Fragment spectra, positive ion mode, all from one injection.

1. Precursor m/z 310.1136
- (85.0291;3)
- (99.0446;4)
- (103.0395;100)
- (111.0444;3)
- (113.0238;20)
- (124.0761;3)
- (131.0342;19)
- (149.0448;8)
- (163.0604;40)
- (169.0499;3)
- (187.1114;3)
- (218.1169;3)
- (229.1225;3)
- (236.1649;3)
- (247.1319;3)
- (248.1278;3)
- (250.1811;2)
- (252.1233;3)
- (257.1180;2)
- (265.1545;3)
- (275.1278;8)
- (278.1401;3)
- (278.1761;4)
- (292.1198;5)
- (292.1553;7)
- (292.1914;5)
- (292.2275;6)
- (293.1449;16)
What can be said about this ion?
C11H20NO9+; most likely C11H16O9 as [M+NH4]+. No structure assigned. (p = 0.85). Observed at 4.3 min.
Assigned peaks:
  163.0604: C6H11O5+ (loss of C5H9NO4)
  149.0448: C5H9O5+ (loss of C6H11NO4)
  131.0342: C5H7O4+ (loss of C6H13NO5)
  113.0238: C5H5O3+ (loss of C6H15NO6)
  103.0395: C4H7O3+
  99.0446: C5H7O2+

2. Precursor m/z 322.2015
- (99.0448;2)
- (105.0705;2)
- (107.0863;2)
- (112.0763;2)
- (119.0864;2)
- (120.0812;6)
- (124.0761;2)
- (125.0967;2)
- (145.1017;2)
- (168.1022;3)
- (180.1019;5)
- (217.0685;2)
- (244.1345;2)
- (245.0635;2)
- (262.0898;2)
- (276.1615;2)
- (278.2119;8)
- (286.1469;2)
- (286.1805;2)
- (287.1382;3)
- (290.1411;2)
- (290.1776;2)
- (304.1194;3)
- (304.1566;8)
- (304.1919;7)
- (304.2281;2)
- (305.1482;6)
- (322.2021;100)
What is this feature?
Ion formula C18H28NO4+; adduct and structure open. (p = 0.98). Observed at 4.2 min.
Assigned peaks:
  322.2021: C18H28NO4+ precursor
  304.1919: C18H26NO3+ (loss of H2O)
  286.1805: C18H24NO2+ (loss of 2 H2O)
  278.2119: C17H28NO2+ (loss of CO2)
  244.1345: C15H18NO2+ (loss of C3H10O2)
  180.1019: C10H14NO2+ (loss of C8H14O2)
  168.1022: C9H14NO2+ (loss of C9H14O2)
  125.0967: C8H13O+ (loss of C10H15NO3)
  124.0761: C7H10NO+ (loss of C11H18O3)
  120.0812: C8H10N+
  119.0864: C9H11+
  112.0763: C6H10NO+
  107.0863: C8H11+
  105.0705: C8H9+
  99.0448: C5H7O2+

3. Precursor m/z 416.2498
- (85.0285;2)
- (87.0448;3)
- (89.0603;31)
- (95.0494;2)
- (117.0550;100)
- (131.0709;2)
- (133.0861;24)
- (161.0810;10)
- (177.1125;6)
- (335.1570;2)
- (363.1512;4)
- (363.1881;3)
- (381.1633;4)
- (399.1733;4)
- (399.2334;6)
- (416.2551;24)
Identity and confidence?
[M+NH4]+ of C17H34O10; a weak lead is COC(=O)COCCOCCOCCOCCOCCOCCOCCO or something close to it. Likely class: Carboxylic acids and derivatives. (p = 0.52). Observed at 4.4 min.
Assigned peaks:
  416.2551: C17H38NO10+ precursor
  177.1125: C8H17O4+
  161.0810: C7H13O4+
  117.0550: C5H9O3+
  89.0603: C4H9O2+
Candidates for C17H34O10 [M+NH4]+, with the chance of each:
  0.38 COC(=O)COCCOCCOCCOCCOCCOCCOCCO
  0.62 none of these

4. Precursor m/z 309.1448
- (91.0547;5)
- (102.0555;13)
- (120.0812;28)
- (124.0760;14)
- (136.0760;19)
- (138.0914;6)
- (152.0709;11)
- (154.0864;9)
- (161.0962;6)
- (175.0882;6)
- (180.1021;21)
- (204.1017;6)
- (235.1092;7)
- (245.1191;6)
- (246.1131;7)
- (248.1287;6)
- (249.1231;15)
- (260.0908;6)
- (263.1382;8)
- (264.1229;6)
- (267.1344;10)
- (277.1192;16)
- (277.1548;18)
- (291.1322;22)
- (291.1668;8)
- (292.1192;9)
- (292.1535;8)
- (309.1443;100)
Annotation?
[M+H]+ of C15H20N2O5; a weak lead is COC(=O)CC(N)C(=O)NC(Cc1ccccc1)C(=O)OC or something close to it. Likely class: Carboxylic acids and derivatives. (p = 0.51). Observed at 4.4 min.
Assigned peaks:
  309.1443: C15H21N2O5+ precursor
  292.1192: C15H18NO5+ (loss of NH3)
  277.1192: C14H17N2O4+ (loss of CH4O)
  267.1344: C13H19N2O4+ (loss of C2H2O)
  248.1287: C14H18NO3+ (loss of CH3NO2)
  246.1131: C14H16NO3+ (loss of CH5NO2)
  235.1092: C12H15N2O3+ (loss of C3H6O2)
  204.1017: C12H14NO2+ (loss of C3H7NO3)
  180.1021: C10H14NO2+ (loss of C5H7NO3)
  161.0962: C11H13O+ (loss of C4H8N2O4)
  154.0864: C8H12NO2+ (loss of C7H9NO3)
  152.0709: C8H10NO2+ (loss of C7H11NO3)
  138.0914: C8H12NO+ (loss of C7H9NO4)
  136.0760: C8H10NO+ (loss of C7H11NO4)
  124.0760: C7H10NO+ (loss of C8H11NO4)
  120.0812: C8H10N+ (loss of C7H11NO5)
  102.0555: C4H8NO2+
  91.0547: C7H7+
Candidates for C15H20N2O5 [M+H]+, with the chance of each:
  0.27 COC(=O)CC(N)C(=O)NC(Cc1ccccc1)C(=O)OC
  0.73 none of these

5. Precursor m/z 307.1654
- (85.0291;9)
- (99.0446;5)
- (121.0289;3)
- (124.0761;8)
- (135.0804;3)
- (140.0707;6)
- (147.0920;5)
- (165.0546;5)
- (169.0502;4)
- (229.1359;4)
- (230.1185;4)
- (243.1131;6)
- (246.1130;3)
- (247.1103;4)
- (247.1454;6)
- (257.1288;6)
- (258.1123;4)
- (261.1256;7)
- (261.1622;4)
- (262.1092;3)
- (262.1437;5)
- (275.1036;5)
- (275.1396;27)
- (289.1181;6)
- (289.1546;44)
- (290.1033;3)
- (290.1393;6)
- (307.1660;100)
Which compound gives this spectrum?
Ion formula C16H23N2O4+; adduct and structure open. (p = 0.98). Observed at 4.3 min.
Assigned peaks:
  307.1660: C16H23N2O4+ precursor
  290.1393: C16H20NO4+ (loss of NH3)
  275.1396: C15H19N2O3+ (loss of CH4O)
  262.1437: C15H20NO3+ (loss of CH3NO)
  262.1092: C14H16NO4+ (loss of C2H7N)
  258.1123: C15H16NO3+ (loss of CH7NO)
  257.1288: C15H17N2O2+ (loss of CH6O2)
  247.1454: C14H19N2O2+ (loss of C2H4O2)
  246.1130: C14H16NO3+ (loss of C2H7NO)
  243.1131: C14H15N2O2+ (loss of C2H8O2)
  230.1185: C14H16NO2+ (loss of C2H7NO2)
  169.0502: C8H9O4+ (loss of C8H14N2)
  165.0546: C9H9O3+ (loss of C7H14N2O)
  147.0920: C9H11N2+ (loss of C7H12O4)
  140.0707: C7H10NO2+ (loss of C9H13NO2)
  135.0804: C9H11O+ (loss of C7H12N2O3)
  124.0761: C7H10NO+ (loss of C9H13NO3)
  121.0289: C7H5O2+ (loss of C9H18N2O2)
  99.0446: C5H7O2+
  85.0291: C4H5O2+

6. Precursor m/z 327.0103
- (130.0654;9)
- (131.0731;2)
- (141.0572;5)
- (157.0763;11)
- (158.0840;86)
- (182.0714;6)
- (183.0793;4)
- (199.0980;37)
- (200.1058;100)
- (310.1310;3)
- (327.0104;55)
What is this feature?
Not annotated. Observed at 4.4 min.

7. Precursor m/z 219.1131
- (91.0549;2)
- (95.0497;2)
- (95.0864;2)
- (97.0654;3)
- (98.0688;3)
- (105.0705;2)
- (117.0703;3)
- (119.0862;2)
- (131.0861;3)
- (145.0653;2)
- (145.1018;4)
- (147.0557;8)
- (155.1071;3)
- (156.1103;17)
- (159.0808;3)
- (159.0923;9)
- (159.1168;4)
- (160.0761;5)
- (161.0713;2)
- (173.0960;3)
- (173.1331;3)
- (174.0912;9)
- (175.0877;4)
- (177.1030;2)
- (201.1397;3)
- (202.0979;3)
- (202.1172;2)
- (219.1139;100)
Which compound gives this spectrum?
Tentative composition C12H15N2O2+. (p = 0.89). Observed at 4.4 min.
Assigned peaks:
  219.1139: C12H15N2O2+ precursor
  177.1030: C10H13N2O+ (loss of C2H2O)
  175.0877: C10H11N2O+ (loss of C2H4O)
  174.0912: C11H12NO+ (loss of CH3NO)
  161.0713: C9H9N2O+ (loss of C3H6O)
  160.0761: C10H10NO+ (loss of C2H5NO)
  159.0923: C10H11N2+ (loss of C2H4O2)
  159.0808: C11H11O+ (loss of CH4N2O)
  147.0557: C8H7N2O+ (loss of C4H8O)
  145.0653: C10H9O+ (loss of C2H6N2O)
  131.0861: C10H11+ (loss of C2H4N2O2)
  119.0862: C9H11+ (loss of C3H4N2O2)
  117.0703: C9H9+ (loss of C3H6N2O2)
  105.0705: C8H9+ (loss of C4H6N2O2)
  97.0654: C6H9O+ (loss of C6H6N2O)
  95.0864: C7H11+ (loss of C5H4N2O2)
  95.0497: C6H7O+ (loss of C6H8N2O)
  91.0549: C7H7+ (loss of C5H8N2O2)

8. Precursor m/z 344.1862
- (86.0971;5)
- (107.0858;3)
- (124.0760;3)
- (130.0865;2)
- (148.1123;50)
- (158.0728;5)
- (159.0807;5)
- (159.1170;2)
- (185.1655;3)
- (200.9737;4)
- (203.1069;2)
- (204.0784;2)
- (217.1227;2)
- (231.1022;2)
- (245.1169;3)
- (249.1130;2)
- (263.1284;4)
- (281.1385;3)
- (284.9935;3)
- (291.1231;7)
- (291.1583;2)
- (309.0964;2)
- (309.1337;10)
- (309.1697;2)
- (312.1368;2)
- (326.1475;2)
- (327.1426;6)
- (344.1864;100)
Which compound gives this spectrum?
Tentative composition C20H26NO4+. A better scan would help confirm this. (p = 0.76). Observed at 4.2 min.
Assigned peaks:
  344.1864: C20H26NO4+ precursor
  263.1284: C15H19O4+ (loss of C5H7N)
  249.1130: C14H17O4+ (loss of C6H9N)
  231.1022: C14H15O3+ (loss of C6H11NO)
  217.1227: C14H17O2+ (loss of C6H9NO2)
  203.1069: C13H15O2+ (loss of C7H11NO2)
  159.0807: C11H11O+ (loss of C9H15NO3)
  148.1123: C10H14N+ (loss of C10H12O4)
  130.0865: C6H12NO2+
  124.0760: C7H10NO+
  107.0858: C8H11+
  86.0971: C5H12N+

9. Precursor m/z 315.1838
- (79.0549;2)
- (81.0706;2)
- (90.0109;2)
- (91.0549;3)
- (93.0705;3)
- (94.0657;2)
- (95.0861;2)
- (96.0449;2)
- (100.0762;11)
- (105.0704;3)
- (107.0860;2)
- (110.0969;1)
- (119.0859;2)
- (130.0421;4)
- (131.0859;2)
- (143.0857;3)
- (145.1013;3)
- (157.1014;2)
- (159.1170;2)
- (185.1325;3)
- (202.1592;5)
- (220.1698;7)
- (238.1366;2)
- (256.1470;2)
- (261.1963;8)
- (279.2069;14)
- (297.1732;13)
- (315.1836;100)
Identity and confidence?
Losses from the precursor: H2O to 297.1732, HCl to 279.2069. By mass alone: 159.1170 C12H15+, 157.1014 C12H13+, 143.0857 C11H11+, 131.0859 C10H11+, 119.0859 C9H11+, 110.0969 C7H12N+, 107.0860 C8H11+, 105.0704 C8H9+, 100.0762 C5H10NO+, 96.0449 C5H6NO+, 95.0861 C7H11+, 94.0657 C6H8N+, 93.0705 C7H9+, 91.0549 C7H7+, 81.0706 C6H9+, 79.0549 C6H7+. Commonly read as 91.0549 (benzyl or tropylium), though other structures fit. Ranked ion formulas (unconfirmed): C16H28ClN2O2+ 0.09. Observed at 4.3 min.

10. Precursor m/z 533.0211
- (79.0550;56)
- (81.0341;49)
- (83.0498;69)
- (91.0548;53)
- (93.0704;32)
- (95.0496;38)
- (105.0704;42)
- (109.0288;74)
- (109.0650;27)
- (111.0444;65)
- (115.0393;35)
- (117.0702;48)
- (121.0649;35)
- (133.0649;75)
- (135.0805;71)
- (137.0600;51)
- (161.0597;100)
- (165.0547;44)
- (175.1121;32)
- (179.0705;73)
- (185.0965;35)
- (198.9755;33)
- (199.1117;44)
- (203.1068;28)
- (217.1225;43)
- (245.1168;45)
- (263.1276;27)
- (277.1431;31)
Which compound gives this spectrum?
By mass alone: 135.0805 C9H11O+, 133.0649 C9H9O+, 121.0649 C8H9O+, 117.0702 C9H9+, 115.0393 C5H7O3+, 111.0444 C6H7O2+, 109.0650 C7H9O+, 109.0288 C6H5O2+, 105.0704 C8H9+, 95.0496 C6H7O+, 93.0704 C7H9+, 91.0548 C7H7+, 83.0498 C5H7O+, 81.0341 C5H5O+, 79.0550 C6H7+. Commonly read as 91.0548 (benzyl or tropylium), though other structures fit. Observed at 4.1 min.

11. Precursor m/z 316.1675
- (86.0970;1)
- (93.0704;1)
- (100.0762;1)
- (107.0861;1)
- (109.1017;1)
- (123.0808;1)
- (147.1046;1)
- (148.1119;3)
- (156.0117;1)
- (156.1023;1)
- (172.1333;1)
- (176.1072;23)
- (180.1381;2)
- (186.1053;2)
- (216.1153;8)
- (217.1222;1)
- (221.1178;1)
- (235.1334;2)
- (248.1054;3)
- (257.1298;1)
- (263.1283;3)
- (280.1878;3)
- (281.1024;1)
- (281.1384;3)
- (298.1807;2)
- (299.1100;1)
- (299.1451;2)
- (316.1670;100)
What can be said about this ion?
Losses from the precursor: C5H8 to 248.1054. By mass alone: 86.0970 C5H12N+. Observed at 4.2 min.

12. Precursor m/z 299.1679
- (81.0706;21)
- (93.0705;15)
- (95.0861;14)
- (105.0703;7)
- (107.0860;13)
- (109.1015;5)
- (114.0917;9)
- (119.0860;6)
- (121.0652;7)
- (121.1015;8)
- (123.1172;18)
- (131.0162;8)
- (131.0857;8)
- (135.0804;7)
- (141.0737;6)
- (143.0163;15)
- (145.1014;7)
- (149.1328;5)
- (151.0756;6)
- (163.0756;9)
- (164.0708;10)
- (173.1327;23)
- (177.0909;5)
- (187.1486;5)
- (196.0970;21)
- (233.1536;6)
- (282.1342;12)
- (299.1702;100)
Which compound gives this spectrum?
Tentative composition C16H27O3S+. (p = 0.75). Observed at 4.2 min.
Assigned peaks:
  299.1702: C16H27O3S+ precursor
  233.1536: C15H21O2+ (loss of CH6OS)
  187.1486: C14H19+ (loss of C2H8O3S)
  177.0909: C11H13O2+ (loss of C5H14OS)
  173.1327: C13H17+ (loss of C3H10O3S)
  163.0756: C10H11O2+ (loss of C6H16OS)
  151.0756: C9H11O2+ (loss of C7H16OS)
  149.1328: C11H17+ (loss of C5H10O3S)
  143.0163: C6H7O2S+ (loss of C10H20O)
  141.0737: C8H13S+ (loss of C8H14O3)
  135.0804: C9H11O+ (loss of C7H16O2S)
  131.0857: C10H11+ (loss of C6H16O3S)
  131.0162: C5H7O2S+ (loss of C11H20O)
  123.1172: C9H15+ (loss of C7H12O3S)
  121.1015: C9H13+ (loss of C7H14O3S)
  121.0652: C8H9O+ (loss of C8H18O2S)
  119.0860: C9H11+ (loss of C7H16O3S)
  109.1015: C8H13+ (loss of C8H14O3S)
  107.0860: C8H11+ (loss of C8H16O3S)
  105.0703: C8H9+ (loss of C8H18O3S)
  95.0861: C7H11+
  93.0705: C7H9+
  81.0706: C6H9+

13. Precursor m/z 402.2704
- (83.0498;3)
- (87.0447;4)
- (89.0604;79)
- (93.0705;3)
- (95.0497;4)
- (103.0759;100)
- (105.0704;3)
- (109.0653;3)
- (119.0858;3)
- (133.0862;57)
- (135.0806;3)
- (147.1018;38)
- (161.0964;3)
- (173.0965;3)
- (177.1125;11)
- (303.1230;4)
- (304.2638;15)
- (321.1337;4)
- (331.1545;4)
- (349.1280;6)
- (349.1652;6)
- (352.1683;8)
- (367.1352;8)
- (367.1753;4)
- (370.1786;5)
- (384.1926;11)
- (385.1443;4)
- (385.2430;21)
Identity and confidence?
[M+NH4]+ of C17H36O9, probably COCCOCCOCCOCCOCCOCCOCCOCCO. Likely class: Organooxygen compounds. (p = 0.74). Observed at 4.2 min.
Assigned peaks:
  177.1125: C8H17O4+
  147.1018: C7H15O3+ (*CCOCCOCCOC)
  103.0759: C5H11O2+ (*CCOCCOC)
  89.0604: C4H9O2+
Candidates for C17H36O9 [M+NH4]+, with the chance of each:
  0.74 COCCOCCOCCOCCOCCOCCOCCOCCO
  0.26 none of these

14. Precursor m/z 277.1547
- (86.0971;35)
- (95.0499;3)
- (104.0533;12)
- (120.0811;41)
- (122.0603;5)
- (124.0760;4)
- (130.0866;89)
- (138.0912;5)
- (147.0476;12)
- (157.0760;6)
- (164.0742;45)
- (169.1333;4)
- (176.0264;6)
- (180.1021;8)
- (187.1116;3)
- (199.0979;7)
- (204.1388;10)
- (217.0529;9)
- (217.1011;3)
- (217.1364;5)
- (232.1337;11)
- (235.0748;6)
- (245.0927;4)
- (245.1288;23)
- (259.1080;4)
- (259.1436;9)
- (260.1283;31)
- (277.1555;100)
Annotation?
C15H21N2O3+; most likely C15H20N2O3 as [M+H]+. No structure assigned. (p = 0.78). Observed at 4.2 min.
Assigned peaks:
  277.1555: C15H21N2O3+ precursor
  260.1283: C15H18NO3+ (loss of NH3)
  245.1288: C14H17N2O2+ (loss of CH4O)
  232.1337: C14H18NO2+ (loss of CH3NO)
  204.1388: C13H18NO+ (loss of C2H3NO2)
  180.1021: C10H14NO2+ (loss of C5H7NO)
  169.1333: C9H17N2O+ (loss of C6H4O2)
  157.0760: C10H9N2+ (loss of C5H12O3)
  138.0912: C8H12NO+ (loss of C7H9NO2)
  130.0866: C6H12NO2+ (loss of C9H9NO)
  124.0760: C7H10NO+ (loss of C8H11NO2)
  122.0603: C7H8NO+ (loss of C8H13NO2)
  120.0811: C8H10N+ (loss of C7H11NO3)
  86.0971: C5H12N+ (loss of C10H9NO3)

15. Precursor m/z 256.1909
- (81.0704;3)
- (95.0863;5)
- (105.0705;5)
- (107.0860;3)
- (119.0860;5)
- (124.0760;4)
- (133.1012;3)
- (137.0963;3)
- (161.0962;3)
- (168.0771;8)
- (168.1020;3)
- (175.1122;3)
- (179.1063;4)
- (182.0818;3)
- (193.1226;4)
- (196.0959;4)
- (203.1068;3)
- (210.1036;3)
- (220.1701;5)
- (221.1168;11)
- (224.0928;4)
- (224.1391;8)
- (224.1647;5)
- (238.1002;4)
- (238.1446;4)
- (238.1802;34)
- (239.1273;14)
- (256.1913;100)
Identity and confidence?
Tentative composition C14H26NO3+. (p = 0.67). Observed at 4.4 min.
Assigned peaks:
  256.1913: C14H26NO3+ precursor
  238.1802: C14H24NO2+ (loss of H2O)
  224.1647: C13H22NO2+ (loss of CH4O)
  220.1701: C14H22NO+ (loss of 2 H2O)
  193.1226: C12H17O2+ (loss of C2H9NO)
  179.1063: C11H15O2+ (loss of C3H11NO)
  175.1122: C12H15O+ (loss of C2H11NO2)
  168.1020: C9H14NO2+ (loss of C5H12O)
  161.0962: C11H13O+ (loss of C3H13NO2)
  137.0963: C9H13O+ (loss of C5H13NO2)
  124.0760: C7H10NO+ (loss of C7H16O2)
  119.0860: C9H11+ (loss of C5H15NO3)
  107.0860: C8H11+ (loss of C6H15NO3)
  105.0705: C8H9+ (loss of C6H17NO3)
  95.0863: C7H11+ (loss of C7H15NO3)
  81.0704: C6H9+ (loss of C8H17NO3)

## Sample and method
Source given for the study: environmental samples
Instrument: Q Exactive
Extract: solid-phase extraction, PPL cartridge
Material: seawater dissolved organic matter
Setting: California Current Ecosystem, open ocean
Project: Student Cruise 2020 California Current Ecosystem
